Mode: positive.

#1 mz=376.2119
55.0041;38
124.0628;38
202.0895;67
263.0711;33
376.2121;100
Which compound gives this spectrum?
Best ion formula, uncertain: C21H30NO5+. A better scan would help confirm this. Elutes at 8.8 min. Energy setting: 23.

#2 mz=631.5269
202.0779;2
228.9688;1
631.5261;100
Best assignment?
The ion is C38H72NaO5+. This ion alone may not settle the call. Elutes at 8.8 min. Energy setting: 23.

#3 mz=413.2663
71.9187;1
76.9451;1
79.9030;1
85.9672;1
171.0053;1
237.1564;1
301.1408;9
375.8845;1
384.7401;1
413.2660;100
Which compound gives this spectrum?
Tentatively Dioctyl Phthalate, CCCCCCCCOC(=O)c1ccccc1C(=O)OCCCCCCCC or a related isomer (C24H38O4, [M+Na]+). Likely class: Benzene and substituted derivatives. Elutes at 8.8 min. Energy setting: 23.
Chance of each structure for C24H38O4 [M+Na]+: 0.53 Dioctyl Phthalate, CCCCCCCCOC(=O)c1ccccc1C(=O)OCCCCCCCC; 0.04 Diisooctyl phthalate, CC(C)CCCCCOC(=O)c1ccccc1C(=O)OCCCCCC(C)C; 0.43 none of these

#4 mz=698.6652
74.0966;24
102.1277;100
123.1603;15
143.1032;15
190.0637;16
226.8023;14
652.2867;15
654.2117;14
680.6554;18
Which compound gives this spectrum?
Losses from the precursor: H2O to 680.6554. The ion is C43H88NO5+. Likely class: Sphingolipids. Elutes at 8.9 min. Energy setting: 23.

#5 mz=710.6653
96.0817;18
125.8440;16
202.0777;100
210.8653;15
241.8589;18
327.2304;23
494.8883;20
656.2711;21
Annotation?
Best ion formula, uncertain: C44H88NO5+. Elutes at 8.8 min. Energy setting: 23.

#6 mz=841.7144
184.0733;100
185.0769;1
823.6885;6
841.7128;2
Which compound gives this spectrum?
A weak lead: SM 44:2;O2, C49H97N2O6P, [M+H]+. Elutes at 8.8 min. Energy setting: 23.

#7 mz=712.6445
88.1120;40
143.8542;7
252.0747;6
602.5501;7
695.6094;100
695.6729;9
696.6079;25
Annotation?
Best ion formula, uncertain: C43H86NO6+. A better scan would help confirm this. Elutes at 8.9 min. Energy setting: 23.

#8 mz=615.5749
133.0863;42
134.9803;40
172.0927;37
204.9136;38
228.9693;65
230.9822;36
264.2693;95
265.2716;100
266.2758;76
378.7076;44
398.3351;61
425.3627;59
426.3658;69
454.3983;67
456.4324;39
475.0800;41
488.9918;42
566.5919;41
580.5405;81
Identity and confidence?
Best ion formula, uncertain: C37H76NO5+. The selected precursor is its M+1 isotope peak. Elutes at 8.9 min. Energy setting: 23.

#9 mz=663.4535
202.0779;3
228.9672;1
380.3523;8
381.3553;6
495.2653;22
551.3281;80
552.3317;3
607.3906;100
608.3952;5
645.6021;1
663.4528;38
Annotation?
Losses from the precursor: C4H8 to 607.3906. [M+H]+ of C42H63O4P, probably Tris(2,4-di-tert-butylphenyl)phosphate, CC(C)(C)c1ccc(OP(=O)(Oc2ccc(C(C)(C)C)cc2C(C)(C)C)Oc2ccc(C(C)(C)C)cc2C(C)(C)C)c(C(C)(C)C)c1. Likely class: Organic phosphoric acids and derivatives. Elutes at 8.8 min. Energy setting: 23.
Chance of each structure for C42H63O4P [M+H]+: 0.78 Tris(2,4-di-tert-butylphenyl)phosphate, CC(C)(C)c1ccc(OP(=O)(Oc2ccc(C(C)(C)C)cc2C(C)(C)C)Oc2ccc(C(C)(C)C)cc2C(C)(C)C)c(C(C)(C)C)c1; 0.22 none of these

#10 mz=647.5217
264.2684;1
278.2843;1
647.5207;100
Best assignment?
The ion is C38H72NaO6+. This ion alone may not settle the call. Elutes at 8.8 min. Energy setting: 23.

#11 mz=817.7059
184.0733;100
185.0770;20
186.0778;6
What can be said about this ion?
Probably SM 42:1;O2, C47H95N2O6P, as [M+H]+. The selected precursor is its M+2 isotope peak. Elutes at 8.8 min. Energy setting: 23.

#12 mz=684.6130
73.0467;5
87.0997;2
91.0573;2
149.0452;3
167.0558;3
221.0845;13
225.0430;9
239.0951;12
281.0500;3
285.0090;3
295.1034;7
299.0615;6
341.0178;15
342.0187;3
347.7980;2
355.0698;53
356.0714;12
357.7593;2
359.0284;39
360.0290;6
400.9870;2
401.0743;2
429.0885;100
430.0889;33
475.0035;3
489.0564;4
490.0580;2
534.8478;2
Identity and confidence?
Reads as siloxane background ion. Elutes at 8.9 min. Energy setting: 23.

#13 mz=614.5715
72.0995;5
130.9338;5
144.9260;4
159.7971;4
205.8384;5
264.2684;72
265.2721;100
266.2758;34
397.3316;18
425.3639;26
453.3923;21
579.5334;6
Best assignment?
Best ion formula, uncertain: C37H76NO5+. Some main peaks are unassigned, so the spectrum may be mixed. Elutes at 8.9 min. Energy setting: 23.

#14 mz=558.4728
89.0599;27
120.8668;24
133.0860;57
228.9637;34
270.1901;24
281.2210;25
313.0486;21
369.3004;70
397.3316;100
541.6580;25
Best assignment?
Best ion formula, uncertain: C32H64NO6+. Elutes at 8.8 min. Energy setting: 23.

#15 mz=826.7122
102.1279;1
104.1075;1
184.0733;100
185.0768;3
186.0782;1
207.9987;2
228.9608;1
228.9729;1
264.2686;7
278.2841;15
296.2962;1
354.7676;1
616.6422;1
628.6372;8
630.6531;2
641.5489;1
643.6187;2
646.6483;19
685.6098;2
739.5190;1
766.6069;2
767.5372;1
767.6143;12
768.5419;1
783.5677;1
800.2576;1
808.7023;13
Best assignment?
Losses from the precursor: H2O to 808.7023, C6H12O6 to 646.6483. Formula: undetermined. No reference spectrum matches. Elutes at 8.9 min. Energy setting: 23.

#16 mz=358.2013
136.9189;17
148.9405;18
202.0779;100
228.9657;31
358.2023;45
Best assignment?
Best ion formula, uncertain: C21H28NO4+. A better scan would help confirm this. Elutes at 8.8 min. Energy setting: 23.

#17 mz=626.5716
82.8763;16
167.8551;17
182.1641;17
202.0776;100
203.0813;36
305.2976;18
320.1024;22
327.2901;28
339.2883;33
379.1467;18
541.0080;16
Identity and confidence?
Best ion formula, uncertain: C38H76NO5+. Elutes at 8.8 min. Energy setting: 23.

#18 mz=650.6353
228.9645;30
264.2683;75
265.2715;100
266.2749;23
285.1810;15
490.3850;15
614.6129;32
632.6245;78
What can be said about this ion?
Losses from the precursor: H2O to 632.6245. Best ion formula, uncertain: C42H82NO3+. The selected precursor is its M+2 isotope peak. Elutes at 8.9 min. Energy setting: 23.

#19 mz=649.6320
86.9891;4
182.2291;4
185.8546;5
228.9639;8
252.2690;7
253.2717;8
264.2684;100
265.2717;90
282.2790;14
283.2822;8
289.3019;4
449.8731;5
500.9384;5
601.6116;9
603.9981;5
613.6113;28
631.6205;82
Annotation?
Losses from the precursor: H2O to 631.6205, 2 H2O to 613.6113. The ion is C42H82NO3+. The selected precursor is its M+1 isotope peak. Elutes at 8.9 min. Energy setting: 23.

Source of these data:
Sample origin: Homo sapiens
MS platform: Thermo Orbitrap Exploris 240
This injection: material: cultured fibroblast cells; strain: HFF-hTERT fibroblasts; treatment: HCMV infection (TB40/E-GFP); time: 48 hours post infection; sample source: Primary human fibroblast cells (HFF); chromatography: Reversed phase; Phenomenex Kinetex C18 (100 x 2.1mm,2.6um)
Data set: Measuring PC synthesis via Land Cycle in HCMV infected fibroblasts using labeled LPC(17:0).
